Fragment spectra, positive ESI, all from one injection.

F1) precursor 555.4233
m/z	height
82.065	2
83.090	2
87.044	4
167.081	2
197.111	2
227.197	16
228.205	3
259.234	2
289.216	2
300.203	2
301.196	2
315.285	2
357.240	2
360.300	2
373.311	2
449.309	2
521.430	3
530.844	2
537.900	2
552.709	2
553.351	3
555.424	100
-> Composition C30H60NaO7+; not identified further. A better scan would help confirm this. Elutes at 8.7 min.

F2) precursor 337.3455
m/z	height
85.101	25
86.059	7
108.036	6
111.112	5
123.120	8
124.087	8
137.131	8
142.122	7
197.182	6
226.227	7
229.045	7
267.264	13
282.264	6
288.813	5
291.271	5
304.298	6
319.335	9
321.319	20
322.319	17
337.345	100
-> Ion formula probably C23H45O+. A better scan would help confirm this. Elutes at 8.7 min.

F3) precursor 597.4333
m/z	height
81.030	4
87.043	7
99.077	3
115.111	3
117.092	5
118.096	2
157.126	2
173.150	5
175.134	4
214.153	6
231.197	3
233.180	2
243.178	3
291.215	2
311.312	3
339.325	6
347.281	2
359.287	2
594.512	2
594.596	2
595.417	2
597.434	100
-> Ion formula probably C32H62NaO8+. Another ion of the same compound would help confirm this. Elutes at 8.7 min.

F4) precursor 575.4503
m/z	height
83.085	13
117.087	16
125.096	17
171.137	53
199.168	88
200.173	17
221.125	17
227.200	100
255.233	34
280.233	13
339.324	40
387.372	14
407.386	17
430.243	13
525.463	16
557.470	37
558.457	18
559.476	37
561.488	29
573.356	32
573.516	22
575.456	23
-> Peaks explained: 407.386 C27H51O2+, 339.324 C22H43O2+, 227.200 C14H27O2+, 199.168 C12H23O2+, 171.137 C10H19O2+, 125.096 C8H13O+. Ion formula probably C32H63O8+. Elutes at 8.7 min.

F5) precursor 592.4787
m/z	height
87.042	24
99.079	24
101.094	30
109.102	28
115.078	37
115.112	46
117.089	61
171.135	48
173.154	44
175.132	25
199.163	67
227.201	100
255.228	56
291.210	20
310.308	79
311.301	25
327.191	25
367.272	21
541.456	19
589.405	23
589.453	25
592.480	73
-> Ion formula probably C32H66NO8+. A better scan would help confirm this. Elutes at 8.7 min.

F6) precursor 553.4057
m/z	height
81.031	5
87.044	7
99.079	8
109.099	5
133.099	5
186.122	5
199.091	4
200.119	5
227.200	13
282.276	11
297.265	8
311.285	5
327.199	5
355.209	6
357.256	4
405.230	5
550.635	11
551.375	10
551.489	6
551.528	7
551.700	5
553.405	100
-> Ion formula probably C30H58NaO7+. Another ion of the same compound would help confirm this. Elutes at 8.8 min.

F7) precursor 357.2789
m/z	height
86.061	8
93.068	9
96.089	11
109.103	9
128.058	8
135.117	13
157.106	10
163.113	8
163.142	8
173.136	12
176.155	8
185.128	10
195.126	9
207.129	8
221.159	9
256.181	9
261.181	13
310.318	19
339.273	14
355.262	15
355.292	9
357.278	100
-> Ion formula probably C24H37O2+. Elutes at 8.9 min.

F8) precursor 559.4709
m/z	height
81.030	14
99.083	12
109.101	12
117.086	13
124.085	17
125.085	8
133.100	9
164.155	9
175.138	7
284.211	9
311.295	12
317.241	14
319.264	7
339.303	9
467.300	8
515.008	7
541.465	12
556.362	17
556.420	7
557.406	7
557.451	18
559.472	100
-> Ion formula probably C36H63O4+. Elutes at 8.9 min.

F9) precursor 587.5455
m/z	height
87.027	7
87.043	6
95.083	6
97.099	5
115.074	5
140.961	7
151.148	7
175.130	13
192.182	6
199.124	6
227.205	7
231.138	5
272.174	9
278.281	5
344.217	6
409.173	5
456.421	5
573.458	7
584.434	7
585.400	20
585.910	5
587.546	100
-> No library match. No confident formula. Fragments with one fitting formula: 151.148 C11H19+, 87.043 C4H7O2+. Elutes at 9.0 min.

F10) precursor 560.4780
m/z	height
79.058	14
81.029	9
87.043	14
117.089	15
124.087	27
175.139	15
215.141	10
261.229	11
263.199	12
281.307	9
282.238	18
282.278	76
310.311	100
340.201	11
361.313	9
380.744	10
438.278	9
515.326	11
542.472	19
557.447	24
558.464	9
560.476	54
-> Peaks explained: 310.311 C20H40NO+, 282.278 C18H36NO+. Ion formula probably C34H62N3O3+. Elutes at 9.0 min.

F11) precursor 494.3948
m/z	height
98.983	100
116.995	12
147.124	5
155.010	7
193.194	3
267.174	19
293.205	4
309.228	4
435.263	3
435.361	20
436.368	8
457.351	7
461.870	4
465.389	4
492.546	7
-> Ion formula probably C26H57NO5P+. A better scan would help confirm this. Elutes at 9.0 min.

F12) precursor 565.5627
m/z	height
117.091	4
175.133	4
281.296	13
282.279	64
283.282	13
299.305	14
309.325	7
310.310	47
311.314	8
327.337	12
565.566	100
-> Fragment formulas: 310.310 C20H40NO+, 299.305 C18H39N2O+, 282.279 C18H36NO+. Likely N-[2-(hexadecanoylamino)ethyl]octadecanamide, CCCCCCCCCCCCCCCCCC(=O)NCCNC(=O)CCCCCCCCCCCCCCC or a close isomer (C36H72N2O2, [M+H]+). Elutes at 9.1 min.
Possible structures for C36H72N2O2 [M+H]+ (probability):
N-[2-(hexadecanoylamino)ethyl]octadecanamide, CCCCCCCCCCCCCCCCCC(=O)NCCNC(=O)CCCCCCCCCCCCCCC, p=73%
none of these, p=27%

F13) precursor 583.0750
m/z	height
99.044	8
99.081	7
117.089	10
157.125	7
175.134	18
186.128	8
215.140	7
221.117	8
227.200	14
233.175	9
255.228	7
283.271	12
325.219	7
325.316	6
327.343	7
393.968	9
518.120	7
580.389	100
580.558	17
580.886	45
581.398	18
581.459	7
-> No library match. No confident formula. Fragments with one fitting formula: 99.081 C6H11O+, 99.044 C5H7O2+. Elutes at 9.1 min.

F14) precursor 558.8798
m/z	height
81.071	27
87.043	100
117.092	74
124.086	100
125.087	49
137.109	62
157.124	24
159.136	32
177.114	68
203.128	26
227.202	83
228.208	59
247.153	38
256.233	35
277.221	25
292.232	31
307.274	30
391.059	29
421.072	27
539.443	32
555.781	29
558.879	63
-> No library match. No confident formula. Fragments with one fitting formula: 124.086 C6H10N3+, 117.092 C6H13O2+, 87.043 C4H7O2+, 81.071 C6H9+. Elutes at 9.1 min.

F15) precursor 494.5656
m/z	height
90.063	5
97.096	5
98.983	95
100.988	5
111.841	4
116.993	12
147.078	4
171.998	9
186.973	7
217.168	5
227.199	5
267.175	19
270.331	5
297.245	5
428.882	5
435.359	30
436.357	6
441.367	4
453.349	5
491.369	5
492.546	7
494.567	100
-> Ion formula probably C34H72N+. A better scan would help confirm this. Much of the strong signal is not assigned to this ion. Elutes at 9.2 min.

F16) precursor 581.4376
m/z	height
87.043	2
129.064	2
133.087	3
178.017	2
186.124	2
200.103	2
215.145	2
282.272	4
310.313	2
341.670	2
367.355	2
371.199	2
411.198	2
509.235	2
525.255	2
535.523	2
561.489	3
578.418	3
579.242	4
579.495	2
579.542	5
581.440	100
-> Ion formula probably C32H62NaO7+. A better scan would help confirm this. Elutes at 9.2 min.

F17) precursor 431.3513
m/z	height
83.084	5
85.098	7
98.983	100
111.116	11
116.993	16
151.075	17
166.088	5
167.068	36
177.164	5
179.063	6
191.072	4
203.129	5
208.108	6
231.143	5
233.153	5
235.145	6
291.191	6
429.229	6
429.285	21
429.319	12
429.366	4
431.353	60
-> Composition C28H47O3+; not identified further. A better scan would help confirm this. Much of the strong signal is not assigned to this ion. Elutes at 9.2 min.

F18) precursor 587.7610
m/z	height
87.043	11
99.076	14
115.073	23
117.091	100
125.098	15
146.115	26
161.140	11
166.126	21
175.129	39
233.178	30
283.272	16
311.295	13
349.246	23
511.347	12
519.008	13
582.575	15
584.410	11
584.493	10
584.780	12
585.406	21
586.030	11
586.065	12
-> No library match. No confident formula. Fragments with one fitting formula: 161.140 C6H17N4O+, 87.043 C4H7O2+. Elutes at 9.2 min.

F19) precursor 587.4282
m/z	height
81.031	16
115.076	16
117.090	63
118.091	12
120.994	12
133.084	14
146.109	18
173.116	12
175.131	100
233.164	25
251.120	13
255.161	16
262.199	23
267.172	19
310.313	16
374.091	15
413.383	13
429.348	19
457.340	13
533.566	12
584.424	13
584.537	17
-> Ion formula probably C36H59O6+. A better scan would help confirm this. Elutes at 9.2 min.

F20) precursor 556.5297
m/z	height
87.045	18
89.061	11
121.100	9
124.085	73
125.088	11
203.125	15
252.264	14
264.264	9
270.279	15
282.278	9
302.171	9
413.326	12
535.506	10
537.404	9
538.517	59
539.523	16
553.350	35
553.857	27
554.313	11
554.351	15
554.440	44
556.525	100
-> Assigned ions: 538.517 C34H68NO3+, 282.278 C18H36NO+, 270.279 C17H36NO+. Ion formula probably C34H70NO4+. Much of the strong signal is not assigned to this ion. Elutes at 9.3 min.

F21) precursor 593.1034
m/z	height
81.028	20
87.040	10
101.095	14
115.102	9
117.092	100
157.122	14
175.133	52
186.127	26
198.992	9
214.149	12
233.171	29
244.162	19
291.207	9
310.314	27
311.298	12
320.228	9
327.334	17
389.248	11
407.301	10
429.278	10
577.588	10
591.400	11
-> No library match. No confident formula. Fragments with one fitting formula: 157.122 C9H17O2+, 117.092 C6H13O2+. Elutes at 9.3 min.

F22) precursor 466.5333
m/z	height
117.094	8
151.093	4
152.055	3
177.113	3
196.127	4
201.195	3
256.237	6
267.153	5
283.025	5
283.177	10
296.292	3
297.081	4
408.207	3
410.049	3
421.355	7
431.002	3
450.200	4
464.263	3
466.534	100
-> Ion formula probably C32H68N+. A better scan would help confirm this. Elutes at 9.3 min.

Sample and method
Sample origin: Homo sapiens
Mass spectrometer: maXis
Study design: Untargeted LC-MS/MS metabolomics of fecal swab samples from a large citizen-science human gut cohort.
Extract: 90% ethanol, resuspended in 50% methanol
Material: feces
Clinical group: healthy
Study: AmericanGut3K dataset
